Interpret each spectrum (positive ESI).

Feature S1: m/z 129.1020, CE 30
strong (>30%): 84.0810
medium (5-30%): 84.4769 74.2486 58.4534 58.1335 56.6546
Best ion formula, uncertain: C6H13N2O+. May be an in-source fragment. Confidence 0.84. The spectrum may be mixed. It comes off at 42 s.
Peaks:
- 84.0810: C5H10N+ loss of CH3NO

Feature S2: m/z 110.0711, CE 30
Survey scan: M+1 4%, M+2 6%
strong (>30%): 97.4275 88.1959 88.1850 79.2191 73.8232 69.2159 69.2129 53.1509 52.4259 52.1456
The ion is C5H8N3+. May be an in-source fragment. Some main peaks are unassigned, so the spectrum may be mixed. It comes off at 43 s.

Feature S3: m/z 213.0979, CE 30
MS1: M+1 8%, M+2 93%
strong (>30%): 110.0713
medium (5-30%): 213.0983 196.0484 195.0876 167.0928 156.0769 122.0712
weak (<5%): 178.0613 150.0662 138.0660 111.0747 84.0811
[M+H]+ of C8H12N4O3; probably Gly-his, NCC(=O)NC(Cc1cnc[nH]1)C(=O)O or a near isomer. Likely class: Carboxylic acids and derivatives. Confidence 0.75. It comes off at 43 s.
Structure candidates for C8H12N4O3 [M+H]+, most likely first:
- Gly-his, NCC(=O)NC(Cc1cnc[nH]1)C(=O)O 0.75
- something else 0.25
Peaks:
- 110.0713: C5H8N3+ loss of C3H5NO3
- 122.0712: C6H8N3+ loss of C2H5NO3
- 156.0769: C6H10N3O2+ loss of C2H3NO
- 167.0928: C7H11N4O+ loss of CH2O2
- 178.0613: C8H8N3O2+ loss of H2O + NH3
- 195.0876: C8H11N4O2+ loss of H2O
- 213.0983: C8H13N4O3+ (precursor)

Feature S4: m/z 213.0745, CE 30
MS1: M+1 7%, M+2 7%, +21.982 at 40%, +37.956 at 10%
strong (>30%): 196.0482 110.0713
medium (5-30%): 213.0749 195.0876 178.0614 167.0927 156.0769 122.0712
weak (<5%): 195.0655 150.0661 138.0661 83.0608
Tentatively Arginine, NC(N)=NCCCC(N)C(=O)O (C6H14N4O2, [M+K]+). Likely class: Carboxylic acids and derivatives. Another ion of the same compound would help confirm this. Confidence 0.65. It comes off at 44 s.
Peaks:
- 110.0713: C5H8N3+ loss of CH6KNO2
- 122.0712: C6H8N3+ loss of H6KNO2
- 156.0769: C6H10N3O2+ loss of H4KN
- 196.0482: C6H11KN3O2+ loss of NH3
- 213.0749: C6H14KN4O2+ (precursor)

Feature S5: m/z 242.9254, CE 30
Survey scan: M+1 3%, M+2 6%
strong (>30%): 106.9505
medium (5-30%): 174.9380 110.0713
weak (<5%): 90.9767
Likely inorganic or metal-containing ion. Confidence 0.80. It comes off at 44 s.

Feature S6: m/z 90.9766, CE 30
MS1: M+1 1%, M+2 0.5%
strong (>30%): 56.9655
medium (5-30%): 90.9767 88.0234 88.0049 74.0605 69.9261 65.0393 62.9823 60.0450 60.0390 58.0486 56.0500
Likely inorganic or metal-containing ion. Confidence 0.80. It comes off at 45 s.

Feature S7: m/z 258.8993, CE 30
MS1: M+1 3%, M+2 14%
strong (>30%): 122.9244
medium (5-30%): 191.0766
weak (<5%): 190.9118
Reads as salt cluster ion (C3H3O6Na2K2+). Confidence 0.97. It comes off at 45 s.

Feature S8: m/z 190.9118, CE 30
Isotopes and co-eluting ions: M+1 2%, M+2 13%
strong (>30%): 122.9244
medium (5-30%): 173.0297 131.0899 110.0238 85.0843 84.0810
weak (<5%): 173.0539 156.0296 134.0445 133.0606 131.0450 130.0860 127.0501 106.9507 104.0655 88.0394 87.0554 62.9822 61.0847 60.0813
Reads as salt cluster ion (C2H2O4NaK2+). Confidence 0.97. It comes off at 46 s.

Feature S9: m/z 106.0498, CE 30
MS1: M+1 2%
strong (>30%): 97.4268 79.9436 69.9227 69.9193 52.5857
Best ion formula, uncertain: C3H8NO3+. Some main peaks are unassigned, so the spectrum may be mixed. It comes off at 46 s.

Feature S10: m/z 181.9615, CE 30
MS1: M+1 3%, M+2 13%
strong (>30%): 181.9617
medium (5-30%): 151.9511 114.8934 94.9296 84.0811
Likely inorganic or metal-containing ion. Confidence 0.65. It comes off at 46 s.

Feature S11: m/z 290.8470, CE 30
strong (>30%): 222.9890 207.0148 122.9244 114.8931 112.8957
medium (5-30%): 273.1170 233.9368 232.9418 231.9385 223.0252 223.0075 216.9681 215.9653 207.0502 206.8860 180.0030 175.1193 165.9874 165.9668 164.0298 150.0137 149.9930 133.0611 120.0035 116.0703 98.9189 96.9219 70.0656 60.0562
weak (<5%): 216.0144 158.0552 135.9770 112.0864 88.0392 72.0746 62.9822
Likely inorganic or metal-containing ion. A better scan would help confirm this. Confidence 0.78. The spectrum may be mixed. It comes off at 46 s.

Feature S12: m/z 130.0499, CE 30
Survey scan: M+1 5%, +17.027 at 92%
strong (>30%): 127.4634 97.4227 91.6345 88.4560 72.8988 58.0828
The ion is C5H8NO3+. A better scan would help confirm this. Some main peaks are unassigned, so the spectrum may be mixed. It comes off at 47 s.

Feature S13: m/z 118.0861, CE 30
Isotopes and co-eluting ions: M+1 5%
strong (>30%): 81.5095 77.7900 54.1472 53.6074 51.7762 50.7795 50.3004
Best ion formula, uncertain: C5H12NO2+. A better scan would help confirm this. Some main peaks are unassigned, so the spectrum may be mixed. It comes off at 48 s.

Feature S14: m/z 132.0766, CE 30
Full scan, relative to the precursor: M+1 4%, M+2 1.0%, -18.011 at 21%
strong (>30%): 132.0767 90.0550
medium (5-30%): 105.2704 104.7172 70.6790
Ion C4H10N3O2+, likely [M+H]+ of C4H9N3O2; structure open. Likely class: Carboxylic acids and derivatives. A better scan would help confirm this. Confidence 0.73. It comes off at 49 s.
Structure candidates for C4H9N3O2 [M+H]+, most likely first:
- Creatine, CN(CC(=O)O)C(=N)N 0.31
- 2-carbamimidamidopropanoic acid, CC(NC(=N)N)C(=O)O 0.03
- something else 0.66
Peaks:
- 90.0550: C3H8NO2+ loss of CH2N2
- 132.0767: C4H10N3O2+ (precursor)

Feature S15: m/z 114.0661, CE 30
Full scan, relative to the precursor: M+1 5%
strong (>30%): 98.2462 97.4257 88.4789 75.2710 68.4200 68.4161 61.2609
Best ion formula, uncertain: C4H8N3O+. May be an in-source fragment. Some main peaks are unassigned, so the spectrum may be mixed. It comes off at 49 s.

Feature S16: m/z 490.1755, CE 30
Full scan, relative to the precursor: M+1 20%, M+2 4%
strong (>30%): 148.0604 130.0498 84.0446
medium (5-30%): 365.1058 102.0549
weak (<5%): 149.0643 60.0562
Reads as magnesium adduct ion (MgC17H30N4O11+). Confidence 0.56. It comes off at 50 s.

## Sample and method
Instrument: Thermo Scientific Q Exactive Plus
